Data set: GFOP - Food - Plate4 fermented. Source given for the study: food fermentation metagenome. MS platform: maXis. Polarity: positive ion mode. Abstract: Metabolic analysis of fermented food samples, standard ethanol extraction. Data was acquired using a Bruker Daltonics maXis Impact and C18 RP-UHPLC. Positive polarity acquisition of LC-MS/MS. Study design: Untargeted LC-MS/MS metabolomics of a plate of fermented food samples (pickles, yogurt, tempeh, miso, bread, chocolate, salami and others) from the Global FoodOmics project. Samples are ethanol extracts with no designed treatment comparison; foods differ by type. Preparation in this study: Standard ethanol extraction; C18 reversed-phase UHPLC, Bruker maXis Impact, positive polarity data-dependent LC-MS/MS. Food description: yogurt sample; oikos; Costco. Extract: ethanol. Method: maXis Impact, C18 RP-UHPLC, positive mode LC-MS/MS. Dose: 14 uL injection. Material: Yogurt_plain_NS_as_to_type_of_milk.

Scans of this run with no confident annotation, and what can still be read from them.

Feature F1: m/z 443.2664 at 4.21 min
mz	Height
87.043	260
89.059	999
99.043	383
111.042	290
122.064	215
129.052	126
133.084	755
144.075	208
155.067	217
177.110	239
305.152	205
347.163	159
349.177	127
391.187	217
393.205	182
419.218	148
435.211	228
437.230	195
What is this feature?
Fragments with one fitting formula: 89.059 C4H9O2+, 87.043 C4H7O2+. Possible markers: 89.059 (polyethylene glycol unit).

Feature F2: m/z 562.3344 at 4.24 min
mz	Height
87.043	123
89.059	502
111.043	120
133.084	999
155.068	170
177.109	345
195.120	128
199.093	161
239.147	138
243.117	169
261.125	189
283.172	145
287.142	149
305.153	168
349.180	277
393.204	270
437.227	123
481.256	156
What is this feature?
Fragments with one fitting formula: 89.059 C4H9O2+, 87.043 C4H7O2+. Possible markers: 89.059 (polyethylene glycol unit).

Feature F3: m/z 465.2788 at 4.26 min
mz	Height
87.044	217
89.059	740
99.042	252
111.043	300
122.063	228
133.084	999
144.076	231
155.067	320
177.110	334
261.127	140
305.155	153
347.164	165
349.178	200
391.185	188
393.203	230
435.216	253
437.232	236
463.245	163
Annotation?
Fragments with one fitting formula: 144.076 C5H10N3O2+, 89.059 C4H9O2+, 87.044 C4H7O2+. Possible markers: 89.059 (polyethylene glycol unit).

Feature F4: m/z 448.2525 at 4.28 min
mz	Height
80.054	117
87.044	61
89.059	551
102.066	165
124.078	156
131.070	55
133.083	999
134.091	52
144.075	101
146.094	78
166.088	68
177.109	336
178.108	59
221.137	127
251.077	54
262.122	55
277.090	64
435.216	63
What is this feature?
Fragments with one fitting formula: 89.059 C4H9O2+, 87.044 C4H7O2+. Possible markers: 89.059 (polyethylene glycol unit).

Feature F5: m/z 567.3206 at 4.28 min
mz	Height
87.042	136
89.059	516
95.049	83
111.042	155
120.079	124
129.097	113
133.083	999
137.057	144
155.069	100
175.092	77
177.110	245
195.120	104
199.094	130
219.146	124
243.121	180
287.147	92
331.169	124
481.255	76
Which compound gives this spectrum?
Ion formula probably C25H52NaO10S+. The call may need more than this one scan.

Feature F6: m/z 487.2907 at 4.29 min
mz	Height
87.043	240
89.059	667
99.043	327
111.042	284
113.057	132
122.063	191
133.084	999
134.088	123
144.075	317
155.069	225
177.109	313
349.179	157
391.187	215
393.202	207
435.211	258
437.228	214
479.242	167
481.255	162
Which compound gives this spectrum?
Fragments with one fitting formula: 144.075 C5H10N3O2+, 89.059 C4H9O2+, 87.043 C4H7O2+. Possible markers: 89.059 (polyethylene glycol unit).

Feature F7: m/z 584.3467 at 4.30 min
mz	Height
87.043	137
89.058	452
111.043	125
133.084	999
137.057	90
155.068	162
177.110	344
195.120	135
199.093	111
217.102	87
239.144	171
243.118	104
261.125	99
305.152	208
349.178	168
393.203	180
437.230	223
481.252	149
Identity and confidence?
Ion formula probably C30H50NO10+. The call may need more than this one scan. Much of the strong signal is not assigned to this ion.

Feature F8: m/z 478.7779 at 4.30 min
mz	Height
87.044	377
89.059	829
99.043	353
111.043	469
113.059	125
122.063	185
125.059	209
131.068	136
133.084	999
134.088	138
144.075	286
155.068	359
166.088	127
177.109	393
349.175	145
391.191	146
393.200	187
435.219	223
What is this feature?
Fragments with one fitting formula: 89.059 C4H9O2+, 87.044 C4H7O2+. Possible markers: 89.059 (polyethylene glycol unit).

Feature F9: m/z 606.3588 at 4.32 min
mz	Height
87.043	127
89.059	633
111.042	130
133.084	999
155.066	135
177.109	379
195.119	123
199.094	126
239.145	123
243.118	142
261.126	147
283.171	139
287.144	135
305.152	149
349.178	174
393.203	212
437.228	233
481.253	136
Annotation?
Fragments with one fitting formula: 89.059 C4H9O2+, 87.043 C4H7O2+. Possible markers: 89.059 (polyethylene glycol unit).

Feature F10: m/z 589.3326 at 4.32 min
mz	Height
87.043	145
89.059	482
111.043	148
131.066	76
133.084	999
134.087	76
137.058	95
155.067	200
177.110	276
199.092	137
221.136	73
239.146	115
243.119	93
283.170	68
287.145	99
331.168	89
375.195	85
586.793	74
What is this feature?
Fragments with one fitting formula: 89.059 C4H9O2+, 87.043 C4H7O2+. Possible markers: 89.059 (polyethylene glycol unit).

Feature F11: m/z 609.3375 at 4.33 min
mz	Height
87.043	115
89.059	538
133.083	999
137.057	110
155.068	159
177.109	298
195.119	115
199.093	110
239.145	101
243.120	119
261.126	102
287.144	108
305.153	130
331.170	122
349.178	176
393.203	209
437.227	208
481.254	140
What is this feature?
Fragments with one fitting formula: 89.059 C4H9O2+, 87.043 C4H7O2+. Possible markers: 89.059 (polyethylene glycol unit).

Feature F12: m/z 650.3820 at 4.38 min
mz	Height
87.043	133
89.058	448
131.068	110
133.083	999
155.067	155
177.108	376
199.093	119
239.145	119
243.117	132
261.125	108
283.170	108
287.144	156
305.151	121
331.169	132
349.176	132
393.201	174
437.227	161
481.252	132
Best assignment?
Fragments with one fitting formula: 89.058 C4H9O2+, 87.043 C4H7O2+. Possible markers: 89.058 (polyethylene glycol unit).

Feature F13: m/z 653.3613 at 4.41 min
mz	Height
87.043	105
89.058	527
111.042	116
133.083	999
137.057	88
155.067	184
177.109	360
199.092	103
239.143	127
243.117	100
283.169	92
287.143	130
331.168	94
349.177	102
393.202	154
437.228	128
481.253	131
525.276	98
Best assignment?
Fragments with one fitting formula: 89.058 C4H9O2+, 87.043 C4H7O2+. Possible markers: 89.058 (polyethylene glycol unit).

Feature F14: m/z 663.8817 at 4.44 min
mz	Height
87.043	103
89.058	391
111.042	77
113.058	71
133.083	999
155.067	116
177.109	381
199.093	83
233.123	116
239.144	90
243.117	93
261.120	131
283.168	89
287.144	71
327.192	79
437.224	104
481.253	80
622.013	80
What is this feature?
Fragments with one fitting formula: 89.058 C4H9O2+, 87.043 C4H7O2+. Possible markers: 89.058 (polyethylene glycol unit).

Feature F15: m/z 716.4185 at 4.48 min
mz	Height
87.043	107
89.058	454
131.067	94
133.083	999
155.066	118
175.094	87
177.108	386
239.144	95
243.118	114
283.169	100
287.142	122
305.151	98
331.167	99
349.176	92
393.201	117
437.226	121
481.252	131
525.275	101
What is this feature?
Fragments with one fitting formula: 89.058 C4H9O2+, 87.043 C4H7O2+. Possible markers: 89.058 (polyethylene glycol unit).

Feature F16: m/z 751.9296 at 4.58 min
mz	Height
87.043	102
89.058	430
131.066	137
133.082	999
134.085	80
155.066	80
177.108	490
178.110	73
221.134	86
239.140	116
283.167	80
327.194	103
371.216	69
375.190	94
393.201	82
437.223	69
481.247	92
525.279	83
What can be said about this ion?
Fragments with one fitting formula: 89.058 C4H9O2+, 87.043 C4H7O2+. Possible markers: 89.058 (polyethylene glycol unit).

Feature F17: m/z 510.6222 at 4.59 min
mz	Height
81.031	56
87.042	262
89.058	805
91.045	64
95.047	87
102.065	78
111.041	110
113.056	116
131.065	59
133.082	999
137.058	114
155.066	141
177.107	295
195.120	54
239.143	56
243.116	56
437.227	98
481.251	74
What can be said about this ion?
Fragments with one fitting formula: 102.065 C3H8N3O+, 89.058 C4H9O2+. Possible markers: 89.058 (polyethylene glycol unit).

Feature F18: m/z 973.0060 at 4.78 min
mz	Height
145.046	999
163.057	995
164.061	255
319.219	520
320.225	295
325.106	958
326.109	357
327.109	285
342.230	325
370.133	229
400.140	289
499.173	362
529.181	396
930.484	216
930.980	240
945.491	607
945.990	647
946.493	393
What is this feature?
Neutral losses: HCN to 945.990.

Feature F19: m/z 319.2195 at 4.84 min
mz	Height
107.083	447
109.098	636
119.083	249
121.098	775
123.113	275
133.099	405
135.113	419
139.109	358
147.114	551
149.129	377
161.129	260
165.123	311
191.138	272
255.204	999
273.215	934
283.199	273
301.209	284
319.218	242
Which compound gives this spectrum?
Neutral losses: H2O to 301.209, 2 H2O to 283.199, CH2O2 to 273.215, CH2O2 + H2O to 255.204.

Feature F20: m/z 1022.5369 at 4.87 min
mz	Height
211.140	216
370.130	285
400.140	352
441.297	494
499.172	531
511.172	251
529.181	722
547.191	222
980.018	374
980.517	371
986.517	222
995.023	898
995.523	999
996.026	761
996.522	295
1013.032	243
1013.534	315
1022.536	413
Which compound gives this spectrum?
Neutral losses: HCN to 995.523, 2 H2O to 986.517.

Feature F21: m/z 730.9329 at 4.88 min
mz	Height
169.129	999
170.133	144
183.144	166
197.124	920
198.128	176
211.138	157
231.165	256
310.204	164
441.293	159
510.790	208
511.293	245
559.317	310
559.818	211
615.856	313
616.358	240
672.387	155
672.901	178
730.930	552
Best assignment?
Not annotated.

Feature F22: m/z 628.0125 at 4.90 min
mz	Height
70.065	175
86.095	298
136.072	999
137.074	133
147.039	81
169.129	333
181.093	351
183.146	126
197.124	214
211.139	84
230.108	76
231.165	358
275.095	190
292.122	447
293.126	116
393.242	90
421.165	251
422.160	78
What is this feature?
Fragments with one fitting formula: 86.095 C5H12N+, 70.065 C4H8N+. Possible markers: 86.095 (leucine or isoleucine immonium), 70.065 (proline immonium).

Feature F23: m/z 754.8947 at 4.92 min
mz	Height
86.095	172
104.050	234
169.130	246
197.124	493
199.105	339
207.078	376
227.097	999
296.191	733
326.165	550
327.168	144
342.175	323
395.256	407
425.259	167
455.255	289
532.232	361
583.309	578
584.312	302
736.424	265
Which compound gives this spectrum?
Fragments with one fitting formula: 104.050 C7H6N+, 86.095 C5H12N+. Possible markers: 86.095 (leucine or isoleucine immonium).

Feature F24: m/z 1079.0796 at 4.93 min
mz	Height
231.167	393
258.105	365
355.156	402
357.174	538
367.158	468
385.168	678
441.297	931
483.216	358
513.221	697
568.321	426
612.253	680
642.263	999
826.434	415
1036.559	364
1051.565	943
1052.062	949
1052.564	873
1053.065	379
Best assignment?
Neutral losses: HCN to 1052.062.

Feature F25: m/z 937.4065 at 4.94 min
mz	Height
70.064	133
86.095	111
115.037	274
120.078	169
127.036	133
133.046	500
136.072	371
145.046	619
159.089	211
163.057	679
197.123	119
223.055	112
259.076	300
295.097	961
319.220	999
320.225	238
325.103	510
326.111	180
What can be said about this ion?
Fragments with one fitting formula: 70.064 C4H8N+.
